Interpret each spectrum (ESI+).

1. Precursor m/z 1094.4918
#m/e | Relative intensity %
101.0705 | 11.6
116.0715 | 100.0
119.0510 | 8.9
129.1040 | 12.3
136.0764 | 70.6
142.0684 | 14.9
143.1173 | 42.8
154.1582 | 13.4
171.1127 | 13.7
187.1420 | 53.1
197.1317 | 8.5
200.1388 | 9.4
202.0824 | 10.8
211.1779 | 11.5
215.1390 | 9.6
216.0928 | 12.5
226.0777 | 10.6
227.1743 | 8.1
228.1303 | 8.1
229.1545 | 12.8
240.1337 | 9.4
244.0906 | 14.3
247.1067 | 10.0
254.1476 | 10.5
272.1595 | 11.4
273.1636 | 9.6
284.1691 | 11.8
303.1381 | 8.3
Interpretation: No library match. No formula scored well. Low-mass fragments fit 154.1582 C10H20N+, 116.0715 C5H10NO2+, 101.0705 C4H9N2O+. It comes off at 4.3 min.

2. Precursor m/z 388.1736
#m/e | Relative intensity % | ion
183.0798 | 4.7 | C13H11O+
227.0690 | 21.1 | C14H11O3+
257.0800 | 100.0 | C15H13O4+
258.0831 | 12.9 | 
Interpretation: Ion C21H26NO6+, likely [M+NH4]+ of C21H22O6; structure open. Confidence 0.86. It comes off at 3.6 min.

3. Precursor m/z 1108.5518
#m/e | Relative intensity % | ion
115.0396 | 13.9 | C5H7O3+
121.0652 | 18.3 | C8H9O+
127.0398 | 16.7 | C6H7O3+
133.0496 | 12.6 | C5H9O4+
145.0486 | 43.9 | C6H9O4+
147.1152 | 12.0 | 
161.1324 | 10.8 | C12H17+
163.0606 | 28.7 | C6H11O5+
164.1062 | 16.5 | C10H14NO+
165.0898 | 13.4 | C10H13O2+
178.1211 | 29.1 | C11H16NO+
179.1058 | 11.9 | C11H15O2+
182.1189 | 14.1 | C10H16NO2+
196.1323 | 16.6 | C11H18NO2+
255.2092 | 56.9 | C19H27+
256.2141 | 15.1 | 
273.2183 | 24.6 | 
295.0999 | 10.7 | 
412.3185 | 14.4 | 
430.3298 | 15.5 | C27H44NO3+
592.3859 | 12.3 | 
1030.5177 | 26.0 | C50H80NO21+
1031.5250 | 21.9 | C47H83O24+
1048.5304 | 100.0 | C50H82NO22+
1049.5342 | 54.2 | 
1050.5381 | 21.9 | 
1090.5402 | 21.6 | C52H84NO23+
1108.5542 | 56.1 | C52H86NO24+ precursor
Interpretation: Best ion formula, uncertain: C52H86NO24+. Another ion of the same compound would help confirm this. Confidence 0.85. It comes off at 3.2 min.

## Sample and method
Organism: Solanum lycopersicum
Acquired on: maXis
Preparation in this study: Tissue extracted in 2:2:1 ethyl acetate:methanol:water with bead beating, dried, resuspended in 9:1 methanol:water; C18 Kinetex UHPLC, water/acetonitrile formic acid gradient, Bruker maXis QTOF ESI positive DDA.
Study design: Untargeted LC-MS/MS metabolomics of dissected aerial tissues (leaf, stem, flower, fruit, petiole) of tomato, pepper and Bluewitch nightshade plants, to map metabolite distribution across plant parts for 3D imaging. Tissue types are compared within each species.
Sample metadata: method: maXis QTOF, C18, positive mode
Project: 3D Nightshade MaXis
Tags: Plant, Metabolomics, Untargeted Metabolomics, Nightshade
